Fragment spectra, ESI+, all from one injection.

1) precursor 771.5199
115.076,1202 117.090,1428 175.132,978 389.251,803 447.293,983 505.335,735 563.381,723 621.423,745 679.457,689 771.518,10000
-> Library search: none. No confident formula. tR 583 s.

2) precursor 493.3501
127.113,4614[C8H15O+] 135.115,1277 318.786,1118 327.255,5645 349.235,3542[C19H34NaO4+] 381.800,1989 493.347,10000[C27H50NaO6+ (precursor)]
-> Best ion formula, uncertain: C27H50NaO6+. tR 590 s.

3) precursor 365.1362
105.070,228[C8H9+] 106.038,251 243.100,1052 365.137,10000[C20H22NaO5+ (precursor)]
-> Best ion formula, uncertain: C20H22NaO5+. tR 592 s.
Candidates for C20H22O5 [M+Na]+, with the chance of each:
  CC(=O)OC1C(=O)CC23CCCC(OC(=O)c4ccccc4)C2(C)C13: 0.12
  none of these: 0.88

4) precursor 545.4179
203.090,646 232.111,365 249.064,418 261.146,10000[C14H22NaO3+] 262.148,2131 289.175,458[C16H26NaO3+] 337.103,1120 365.141,291 494.009,347 545.417,4783[C32H58NaO5+ (precursor)]
-> C32H58NaO5+; most likely C32H58O5 as [M+Na]+. No structure assigned. tR 594 s.
Candidates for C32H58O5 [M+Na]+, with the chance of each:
  CCCCCCCCCCCCCCCCCC(=O)OC1CCC(C)C23OC(C)C(CC(O)C12C)C3O (in silico): 0.04
  CCCCCCCCCCCCCCCCCC(=O)OC1CCC(O)C2CC(=O)OC(C)CCCCC12 (in silico): 0.03
  CCCCCCCCCCCCCCCCCOC1OC2OC3(C)CCC4C(C)CCC(C1C)C24OO3 (in silico): 0.03
  none of these: 0.90

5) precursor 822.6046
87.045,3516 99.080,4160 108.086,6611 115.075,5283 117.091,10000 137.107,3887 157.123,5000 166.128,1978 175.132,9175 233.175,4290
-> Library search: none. No confident formula. Small ions: 87.045 C4H7O2+. tR 602 s.

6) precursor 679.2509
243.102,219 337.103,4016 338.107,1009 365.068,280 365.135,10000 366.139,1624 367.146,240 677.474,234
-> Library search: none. Candidate ion formulas, none certain: C29H43O18+ 0.09. tR 606 s.

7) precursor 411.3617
81.070,919[C6H9+] 157.101,644[C12H13+] 161.096,395[C11H13O+] 177.158,582 409.348,468 411.362,10000[C29H47O+ (precursor)]
-> Ion formula C29H47O+; adduct and structure open. This scan alone may not settle the call. tR 609 s.

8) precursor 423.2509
135.116,1044[C10H15+] 137.132,948[C10H17+] 147.117,967[C11H15+] 149.131,832[C11H17+] 152.994,5181[C3H6O5P+] 161.132,832[C12H17+] 162.979,3665[C4H4O5P+] 175.146,890 180.989,10000[C4H6O6P+] 199.000,2480[C4H8O7P+]
-> Tentatively dibutyl 2-dibutoxyphosphorylbutanedioate, CCCCOC(=O)CC(C(=O)OCCCC)P(=O)(OCCCC)OCCCC or a related isomer (C20H39O7P, [M+H]+). tR 609 s.
Candidates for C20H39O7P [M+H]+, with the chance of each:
  dibutyl 2-dibutoxyphosphorylbutanedioate, CCCCOC(=O)CC(C(=O)OCCCC)P(=O)(OCCCC)OCCCC: 0.36
  (1,4-dioctoxy-1,4-dioxobutan-2-yl)phosphonic acid, CCCCCCCCOC(=O)CC(C(=O)OCCCCCCCC)P(=O)(O)O: 0.13
  none of these: 0.51

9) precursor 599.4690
317.173,1549[C19H25O4+] 318.173,269 411.363,10000[C29H47O+] 412.365,3442 413.373,486
-> C38H63O5+; most likely C38H62O5 as [M+H]+. No structure assigned. tR 609 s.
Candidates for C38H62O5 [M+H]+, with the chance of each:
  CCC(CCC(C)C1CCC2C3C(=O)C=C4CC(OC(=O)CCCCCCCC(=O)O)CCC4(C)C3CCC12C)C(C)C (in silico): 0.15
  none of these: 0.85

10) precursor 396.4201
88.077,142[C4H10NO+] 131.086,127 145.100,178 159.116,139 172.169,784[C10H22NO+] 200.200,559[C12H26NO+] 228.231,322[C14H30NO+] 256.264,266[C16H34NO+] 284.295,272[C18H38NO+] 396.421,10000[C26H54NO+ (precursor)]
-> Best ion formula, uncertain: C26H54NO+. tR 618 s.

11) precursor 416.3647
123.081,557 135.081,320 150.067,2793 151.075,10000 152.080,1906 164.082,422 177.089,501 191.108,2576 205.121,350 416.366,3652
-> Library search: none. Candidate ion formulas, none certain: C26H46N3O+ 0.49. tR 622 s.

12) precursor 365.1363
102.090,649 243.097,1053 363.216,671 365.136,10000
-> Best ion formula, uncertain: C20H22NaO5+. This scan alone may not settle the call. tR 623 s.

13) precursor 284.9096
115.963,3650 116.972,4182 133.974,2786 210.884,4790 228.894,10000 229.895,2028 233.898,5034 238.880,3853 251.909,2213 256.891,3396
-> Reads as inorganic or metal-containing ion. tR 625 s.

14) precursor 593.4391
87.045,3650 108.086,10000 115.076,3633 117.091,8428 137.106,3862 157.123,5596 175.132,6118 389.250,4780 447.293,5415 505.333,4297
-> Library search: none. No confident formula. Small ions: 87.045 C4H7O2+. tR 627 s.

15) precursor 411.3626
95.086,1008[C7H11+] 135.116,1014[C10H15+] 149.098,983[C10H13O+] 161.096,1434[C11H13O+] 163.112,891[C11H15O+] 163.150,728[C12H19+] 175.111,1960[C12H15O+] 177.164,1014[C13H21+] 275.275,1377[C20H35+] 411.362,10000[C29H47O+ (precursor)]
-> Tentatively Stigmasta-4,6-dien-3-one, CCC(CCC(C)C1CCC2C3C=CC4=CC(=O)CCC4(C)C3CCC12C)C(C)C (C29H46O, [M+H]+). tR 633 s.
Candidates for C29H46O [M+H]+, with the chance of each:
  Stigmasta-4,6-dien-3-one, CCC(CCC(C)C1CCC2C3C=CC4=CC(=O)CCC4(C)C3CCC12C)C(C)C: 0.51
  Stigmasta-3,5-dien-7-one, CCC(CCC(C)C1CCC2C3C(=O)C=C4C=CCCC4(C)C3CCC12C)C(C)C: 0.05
  none of these: 0.44

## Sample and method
Organism: Homo sapiens
Mass spectrometer: maXis
Preparation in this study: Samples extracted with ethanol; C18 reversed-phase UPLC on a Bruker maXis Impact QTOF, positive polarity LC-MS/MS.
Material: oral cavity swab
Method: C18 RP-UPLC maXis Impact positive mode
Clinical group: healthy late preterm infant
Keywords: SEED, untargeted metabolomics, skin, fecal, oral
